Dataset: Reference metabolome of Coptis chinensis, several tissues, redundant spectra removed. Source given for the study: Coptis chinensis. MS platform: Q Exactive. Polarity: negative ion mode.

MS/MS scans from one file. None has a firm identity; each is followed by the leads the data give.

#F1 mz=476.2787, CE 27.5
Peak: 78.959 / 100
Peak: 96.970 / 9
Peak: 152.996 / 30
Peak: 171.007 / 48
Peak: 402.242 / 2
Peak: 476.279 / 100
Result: Likely GP-NAE 18:2, CCCCCC=CCC=CCCCCCCCC(=O)NCCOP(=O)(O)OCC(O)CO or a close isomer (C23H44NO7P, [M-H]-). Class: Glycerophospholipids. Confidence 0.78.
Annotated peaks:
- m/z 476.279 C23H43NO7P- precursor
- m/z 171.007 C3H8O6P-
- m/z 152.996 C3H6O5P-
- m/z 96.970 H2O4P-
- m/z 78.959 O3P-
Candidates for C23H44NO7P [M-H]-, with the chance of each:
- GP-NAE 18:2, CCCCCC=CCC=CCCCCCCCC(=O)NCCOP(=O)(O)OCC(O)CO (78%)
- none of these (22%)

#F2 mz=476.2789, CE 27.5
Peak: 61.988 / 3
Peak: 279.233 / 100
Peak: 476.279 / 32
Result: Best ion formula, uncertain: C23H43NO7P-. Class: Glycerophospholipids. Confidence 0.70.
Annotated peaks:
- m/z 476.279 C23H43NO7P- precursor
- m/z 279.233 C18H31O2-

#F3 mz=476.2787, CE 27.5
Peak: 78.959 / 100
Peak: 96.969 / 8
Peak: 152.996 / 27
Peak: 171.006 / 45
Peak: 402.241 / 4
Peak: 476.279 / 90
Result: Likely GP-NAE 18:2, CCCCCC=CCC=CCCCCCCCC(=O)NCCOP(=O)(O)OCC(O)CO or a close isomer (C23H44NO7P, [M-H]-). Class: Glycerophospholipids. Confidence 0.78.
Annotated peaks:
- m/z 476.279 C23H43NO7P- precursor
- m/z 171.006 C3H8O6P-
- m/z 152.996 C3H6O5P-
- m/z 96.969 H2O4P-
- m/z 78.959 O3P-
Candidates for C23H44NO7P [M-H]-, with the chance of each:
- GP-NAE 18:2, CCCCCC=CCC=CCCCCCCCC(=O)NCCOP(=O)(O)OCC(O)CO (78%)
- none of these (22%)

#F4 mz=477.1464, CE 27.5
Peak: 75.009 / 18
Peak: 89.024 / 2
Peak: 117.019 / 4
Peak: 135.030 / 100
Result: Best ion formula, uncertain: C16H29O16-. Confidence 0.57.
Annotated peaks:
- m/z 135.030 C4H7O5-
- m/z 75.009 C2H3O3-

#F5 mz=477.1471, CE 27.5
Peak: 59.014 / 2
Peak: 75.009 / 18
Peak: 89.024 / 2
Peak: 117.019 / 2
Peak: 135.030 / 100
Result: Best ion formula, uncertain: C16H29O16-. Confidence 0.57.
Annotated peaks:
- m/z 135.030 C4H7O5-
- m/z 75.009 C2H3O3-

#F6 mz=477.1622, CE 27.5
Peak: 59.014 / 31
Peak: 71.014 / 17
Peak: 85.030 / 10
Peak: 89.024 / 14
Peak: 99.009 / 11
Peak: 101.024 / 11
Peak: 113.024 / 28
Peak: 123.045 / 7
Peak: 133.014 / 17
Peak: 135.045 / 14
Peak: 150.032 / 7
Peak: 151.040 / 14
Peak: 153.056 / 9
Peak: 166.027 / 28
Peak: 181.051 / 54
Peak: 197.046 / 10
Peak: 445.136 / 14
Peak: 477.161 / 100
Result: Ion C20H29O13-, likely [M-H]- of C20H30O13; structure open. Confidence 0.79.
Annotated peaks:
- m/z 477.161 C20H29O13- precursor
- m/z 445.136 C19H25O12-
- m/z 197.046 C9H9O5-
- m/z 181.051 C9H9O4-
- m/z 166.027 C8H6O4-•
- m/z 153.056 C8H9O3-
- m/z 151.040 C8H7O3-
- m/z 150.032 C8H6O3-•
- m/z 135.045 C8H7O2-
- m/z 133.014 C4H5O5-
- m/z 123.045 C7H7O2-
- m/z 113.024 C5H5O3-
- m/z 101.024 C4H5O3-
- m/z 99.009 C4H3O3-
- m/z 89.024 C3H5O3-
- m/z 85.030 C4H5O2-
- m/z 71.014 C3H3O2-
- m/z 59.014 C2H3O2-

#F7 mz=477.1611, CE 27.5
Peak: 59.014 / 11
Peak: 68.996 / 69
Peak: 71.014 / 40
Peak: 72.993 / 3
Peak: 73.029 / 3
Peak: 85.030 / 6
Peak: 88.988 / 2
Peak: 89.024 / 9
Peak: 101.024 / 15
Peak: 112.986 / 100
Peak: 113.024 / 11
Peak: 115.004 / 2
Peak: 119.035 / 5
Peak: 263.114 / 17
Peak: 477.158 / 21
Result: Low-mass fragments fit 113.024 C5H5O3-, 101.024 C4H5O3-, 89.024 C3H5O3-, 85.030 C4H5O2-, 71.014 C3H3O2-, 59.014 C2H3O2-. Formula: undetermined. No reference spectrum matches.

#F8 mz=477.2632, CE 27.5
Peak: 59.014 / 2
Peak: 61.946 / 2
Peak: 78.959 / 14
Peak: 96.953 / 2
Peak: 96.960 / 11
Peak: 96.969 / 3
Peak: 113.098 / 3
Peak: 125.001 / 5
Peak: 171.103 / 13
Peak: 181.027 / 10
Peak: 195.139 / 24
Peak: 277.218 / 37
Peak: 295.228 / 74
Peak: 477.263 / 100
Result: Formula candidates: C23H42O8P- (score 0.70, explains 86%). If right, neutral C23H43O8P, [M-H]-. If C23H42O8P-: fragments: 295.228 C18H31O3-, 277.218 C18H29O2-, 195.139 C12H19O2-, 181.027 C5H10O5P-, 171.103 C9H15O3-, 125.001 C2H6O4P-, 96.969 H2O4P-, 78.959 O3P-. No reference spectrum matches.

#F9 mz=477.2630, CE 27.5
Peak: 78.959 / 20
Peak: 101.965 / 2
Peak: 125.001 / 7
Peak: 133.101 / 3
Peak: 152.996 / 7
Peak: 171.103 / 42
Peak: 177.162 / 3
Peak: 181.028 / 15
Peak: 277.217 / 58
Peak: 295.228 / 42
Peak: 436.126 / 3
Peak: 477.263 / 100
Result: Formula candidates: C23H42O8P- (score 0.87, explains 84%). If right, neutral C23H43O8P, [M-H]-. If C23H42O8P-: assigned ions: 295.228 C18H31O3-, 277.217 C18H29O2-, 181.028 C5H10O5P-, 171.103 C9H15O3-, 152.996 C3H6O5P-, 133.101 C10H13-, 125.001 C2H6O4P-, 78.959 O3P-. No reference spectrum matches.

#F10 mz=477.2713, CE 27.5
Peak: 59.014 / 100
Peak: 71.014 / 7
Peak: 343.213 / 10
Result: Formula candidates: C23H41O10- (score 0.70, explains 95%); C24H37N4O6- (score 0.12, explains 95%); C24H45O5S2- (score 0.09, explains 95%). If C23H41O10-: fragment formulas: 343.213 C18H31O6-, 71.014 C3H3O2-, 59.014 C2H3O2-. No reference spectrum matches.

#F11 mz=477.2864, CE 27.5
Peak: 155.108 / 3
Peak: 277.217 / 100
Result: Best ion formula, uncertain: C27H41O7-. Confidence 0.83.
Annotated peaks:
- m/z 277.217 C18H29O2-

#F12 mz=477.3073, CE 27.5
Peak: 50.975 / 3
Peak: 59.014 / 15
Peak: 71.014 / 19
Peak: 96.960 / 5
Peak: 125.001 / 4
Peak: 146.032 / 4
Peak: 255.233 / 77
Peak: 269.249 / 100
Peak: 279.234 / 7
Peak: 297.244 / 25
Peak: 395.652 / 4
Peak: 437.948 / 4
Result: Best ion formula, uncertain: C24H45O9-. Confidence 0.82.
Annotated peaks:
- m/z 297.244 C18H33O3-
- m/z 279.234 C18H31O2-
- m/z 269.249 C17H33O2-
- m/z 255.233 C16H31O2-
- m/z 71.014 C3H3O2-
- m/z 59.014 C2H3O2-

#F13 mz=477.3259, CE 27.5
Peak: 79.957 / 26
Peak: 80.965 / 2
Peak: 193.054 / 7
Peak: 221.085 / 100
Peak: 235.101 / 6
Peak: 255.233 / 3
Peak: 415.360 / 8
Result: Ion C25H49O6S-, likely [M-H]- of C25H50O6S; structure open. Confidence 0.75.
Annotated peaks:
- m/z 235.101 C10H19O4S-
- m/z 221.085 C9H17O4S-
- m/z 193.054 C7H13O4S-

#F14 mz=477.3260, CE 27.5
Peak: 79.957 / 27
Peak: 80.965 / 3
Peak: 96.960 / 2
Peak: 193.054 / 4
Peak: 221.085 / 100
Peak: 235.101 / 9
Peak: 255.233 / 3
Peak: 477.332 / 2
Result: Ion C25H49O6S-, likely [M-H]- of C25H50O6S; structure open. Confidence 0.77.
Annotated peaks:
- m/z 477.332 C25H49O6S- precursor
- m/z 235.101 C10H19O4S-
- m/z 221.085 C9H17O4S-

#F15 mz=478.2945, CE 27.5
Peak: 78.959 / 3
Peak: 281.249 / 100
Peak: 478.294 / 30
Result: Tentatively the lipid LPE 18:1 (C23H46NO7P, [M-H]-). Confidence 0.56.
Annotated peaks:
- m/z 478.294 C23H45NO7P- precursor
- m/z 281.249 C18H33O2-

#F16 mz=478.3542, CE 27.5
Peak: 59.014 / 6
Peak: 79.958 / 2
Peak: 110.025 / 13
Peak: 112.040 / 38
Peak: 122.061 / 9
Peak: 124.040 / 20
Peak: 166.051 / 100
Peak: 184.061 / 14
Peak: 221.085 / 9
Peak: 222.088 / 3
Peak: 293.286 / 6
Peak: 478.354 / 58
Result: Low-mass fragments fit 124.040 C6H6NO2-, 122.061 C7H8NO-, 112.040 C5H6NO2-, 110.025 C5H4NO2-, 59.014 C2H3O2-. Formula: undetermined. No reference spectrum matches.

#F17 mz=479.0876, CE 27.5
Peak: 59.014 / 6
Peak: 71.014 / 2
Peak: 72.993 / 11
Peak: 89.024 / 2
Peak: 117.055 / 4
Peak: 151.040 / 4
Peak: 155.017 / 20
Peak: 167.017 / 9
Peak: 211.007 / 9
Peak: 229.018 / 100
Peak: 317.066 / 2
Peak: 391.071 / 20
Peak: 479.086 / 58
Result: Low-mass fragments fit 72.993 C2HO3-, 59.014 C2H3O2-. Formula candidates: C18H23O13S- (score 0.09, explains 98%). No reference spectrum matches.

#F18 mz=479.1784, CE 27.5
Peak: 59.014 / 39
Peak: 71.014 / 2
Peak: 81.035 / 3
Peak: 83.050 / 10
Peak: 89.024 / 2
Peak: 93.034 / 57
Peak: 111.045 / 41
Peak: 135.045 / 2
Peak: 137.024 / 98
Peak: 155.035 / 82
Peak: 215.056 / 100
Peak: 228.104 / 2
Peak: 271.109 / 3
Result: Low-mass fragments fit 155.035 C7H7O4-, 111.045 C6H7O2-, 93.034 C6H5O-, 83.050 C5H7O-, 59.014 C2H3O2-. Often a marker: 93.034 (phenolate); isomers are possible. Formula candidates: C21H27N4O9- (score 0.31, explains 92%). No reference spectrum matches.

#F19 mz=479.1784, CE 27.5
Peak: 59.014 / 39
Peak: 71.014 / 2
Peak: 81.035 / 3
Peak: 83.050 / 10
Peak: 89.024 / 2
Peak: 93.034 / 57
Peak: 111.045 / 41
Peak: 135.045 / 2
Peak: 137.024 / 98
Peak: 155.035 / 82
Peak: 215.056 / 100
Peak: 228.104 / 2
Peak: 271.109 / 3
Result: Low-mass fragments fit 155.035 C7H7O4-, 111.045 C6H7O2-, 93.034 C6H5O-, 83.050 C5H7O-, 59.014 C2H3O2-. Often a marker: 93.034 (phenolate); isomers are possible. Formula candidates: C21H27N4O9- (score 0.31, explains 92%). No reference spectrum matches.

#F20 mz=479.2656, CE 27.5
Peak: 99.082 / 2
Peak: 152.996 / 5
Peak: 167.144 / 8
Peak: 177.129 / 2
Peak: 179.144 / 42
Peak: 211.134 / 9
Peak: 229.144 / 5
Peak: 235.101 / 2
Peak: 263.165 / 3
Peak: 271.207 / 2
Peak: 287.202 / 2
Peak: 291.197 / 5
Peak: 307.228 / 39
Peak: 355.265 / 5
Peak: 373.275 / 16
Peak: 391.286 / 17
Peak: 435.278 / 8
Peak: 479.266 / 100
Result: Best ion formula, uncertain: C26H39O8-. Confidence 0.51.
Annotated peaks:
- m/z 479.266 C26H39O8- precursor
- m/z 391.286 C24H39O4-
- m/z 373.275 C24H37O3-
- m/z 355.265 C24H35O2-
- m/z 307.228 C19H31O3-
- m/z 291.197 C18H27O3-
- m/z 287.202 C19H27O2-
- m/z 263.165 C16H23O3-
- m/z 229.144 C12H21O4-
- m/z 211.134 C12H19O3-
- m/z 179.144 C12H19O-
- m/z 177.129 C12H17O-
- m/z 167.144 C11H19O-
- m/z 99.082 C6H11O-

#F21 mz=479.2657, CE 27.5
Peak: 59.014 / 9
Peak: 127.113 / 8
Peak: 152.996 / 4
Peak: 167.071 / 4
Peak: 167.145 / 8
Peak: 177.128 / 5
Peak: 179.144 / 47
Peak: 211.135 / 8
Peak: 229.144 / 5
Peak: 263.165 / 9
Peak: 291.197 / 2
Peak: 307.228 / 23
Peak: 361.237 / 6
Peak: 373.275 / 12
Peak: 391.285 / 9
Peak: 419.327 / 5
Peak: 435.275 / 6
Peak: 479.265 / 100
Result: Best ion formula, uncertain: C26H39O8-. Confidence 0.51.
Annotated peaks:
- m/z 479.265 C26H39O8- precursor
- m/z 435.275 C25H39O6-
- m/z 391.285 C24H39O4-
- m/z 373.275 C24H37O3-
- m/z 361.237 C22H33O4-
- m/z 307.228 C19H31O3-
- m/z 291.197 C18H27O3-
- m/z 263.165 C16H23O3-
- m/z 229.144 C12H21O4-
- m/z 211.135 C12H19O3-
- m/z 179.144 C12H19O-
- m/z 177.128 C12H17O-
- m/z 167.145 C11H19O-
- m/z 167.071 C9H11O3-
- m/z 127.113 C8H15O-
- m/z 59.014 C2H3O2-

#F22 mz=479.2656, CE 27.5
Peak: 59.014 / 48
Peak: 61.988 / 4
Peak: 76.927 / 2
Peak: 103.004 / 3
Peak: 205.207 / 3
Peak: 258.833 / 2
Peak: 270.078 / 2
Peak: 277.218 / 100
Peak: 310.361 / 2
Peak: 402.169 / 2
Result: Best ion formula, uncertain: C26H39O8-. Confidence 0.52.
Annotated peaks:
- m/z 277.218 C18H29O2-
- m/z 59.014 C2H3O2-

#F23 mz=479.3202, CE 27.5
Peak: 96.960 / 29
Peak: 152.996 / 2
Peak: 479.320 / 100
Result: [M-H]- of C28H48O4S; a weak lead is CC(C)C(C)CCC(C)C1CCC2C3CC=C4CC(OS(=O)(=O)O)CCC4(C)C3CCC12C or something close to it. Class: Steroids and steroid derivatives. Confidence 0.54.
Annotated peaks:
- m/z 479.320 C28H47O4S- precursor
- m/z 96.960 HO4S-
Candidates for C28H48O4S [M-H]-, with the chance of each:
- CC(C)C(C)CCC(C)C1CCC2C3CC=C4CC(OS(=O)(=O)O)CCC4(C)C3CCC12C (12%)
- none of these (88%)

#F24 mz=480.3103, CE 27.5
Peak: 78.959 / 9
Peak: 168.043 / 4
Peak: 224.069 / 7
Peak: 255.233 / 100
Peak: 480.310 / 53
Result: Ion C23H47NO7P-, likely [M-H]- of C23H48NO7P; structure open. Class: Glycerophospholipids. Confidence 0.99.
Annotated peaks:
- m/z 480.310 C23H47NO7P- precursor
- m/z 255.233 C16H31O2-
- m/z 224.069 C7H15NO5P-
- m/z 168.043 C4H11NO4P-
- m/z 78.959 O3P-
Candidates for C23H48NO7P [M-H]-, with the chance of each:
- CCCCCCCCCCCCCCCC(=O)OCC(O)COP(=O)(O)OCCN(C)C (30%)
- none of these (70%)

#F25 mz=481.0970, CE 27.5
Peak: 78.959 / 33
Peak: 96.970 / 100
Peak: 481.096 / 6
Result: Best ion formula, uncertain: C14H26O16P-. Confidence 0.62.
Annotated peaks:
- m/z 481.096 C14H26O16P- precursor
- m/z 96.970 H2O4P-
- m/z 78.959 O3P-
Candidates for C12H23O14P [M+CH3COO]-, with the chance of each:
- Trehalose-6-Phosphate, O=P(O)(O)OCC1OC(OC2OC(CO)C(O)C(O)C2O)C(O)C(O)C1O (26%)
- none of these (74%)
